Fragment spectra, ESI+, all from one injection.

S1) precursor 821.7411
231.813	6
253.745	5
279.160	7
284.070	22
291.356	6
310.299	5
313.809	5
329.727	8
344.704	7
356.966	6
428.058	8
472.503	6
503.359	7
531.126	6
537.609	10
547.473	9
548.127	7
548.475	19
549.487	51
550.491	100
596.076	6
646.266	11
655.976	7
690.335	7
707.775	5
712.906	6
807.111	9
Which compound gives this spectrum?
Composition C51H98NO6+; not identified further. The selected precursor is its M+1 isotope peak. Retention 33.5 min.

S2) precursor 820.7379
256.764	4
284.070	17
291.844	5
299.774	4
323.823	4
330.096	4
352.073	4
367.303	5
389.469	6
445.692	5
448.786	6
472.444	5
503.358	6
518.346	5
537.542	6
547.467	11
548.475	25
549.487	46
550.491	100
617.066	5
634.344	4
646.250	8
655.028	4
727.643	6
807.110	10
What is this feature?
Composition C51H98NO6+; not identified further. A better scan would help confirm this. Retention 34.7 min.

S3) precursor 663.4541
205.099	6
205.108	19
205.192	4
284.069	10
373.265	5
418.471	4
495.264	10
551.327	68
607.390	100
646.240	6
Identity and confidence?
Ion formula probably C42H64O4P+. Retention 34.8 min.
Annotated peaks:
205.099: C9H18O3P+
551.327: C34H48O4P+
607.390: C38H56O4P+ loss of C4H8
Possible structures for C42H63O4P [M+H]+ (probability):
20% Tris(2,4-di-tert-butylphenyl)phosphate, CC(C)(C)c1ccc(OP(=O)(Oc2ccc(C(C)(C)C)cc2C(C)(C)C)Oc2ccc(C(C)(C)C)cc2C(C)(C)C)c(C(C)(C)C)c1
80% something else

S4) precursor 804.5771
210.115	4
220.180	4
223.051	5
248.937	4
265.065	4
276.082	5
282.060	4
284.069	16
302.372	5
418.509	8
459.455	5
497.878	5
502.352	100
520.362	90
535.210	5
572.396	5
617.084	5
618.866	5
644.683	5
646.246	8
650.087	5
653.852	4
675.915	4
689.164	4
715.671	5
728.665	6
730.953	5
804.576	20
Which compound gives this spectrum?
Ion C50H78NO7+, likely [M+H]+ of C50H77NO7; structure open. A better scan would help confirm this. Retention 37.3 min.
Annotated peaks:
282.060: C12H12NO7+
459.455: C32H59O+
502.352: C30H48NO5+
520.362: C30H50NO6+
572.396: C34H54NO6+
804.576: C50H78NO7+ (precursor)

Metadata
Source: Chlorella sorokiniana
Acquired on: LTQ Orbitrap
Preparation in this study: Microalgal cultures extracted with ethyl acetate, methanol, butanol, butanol:dichloromethane (1:1) or acetonitrile; analysed by LC-MS on an LTQ Orbitrap.
Sample: material: culture; extract: butanol
Data set: Thesis - Chapter 3: Extraction Solvent
Keywords: Microalgae
Accession: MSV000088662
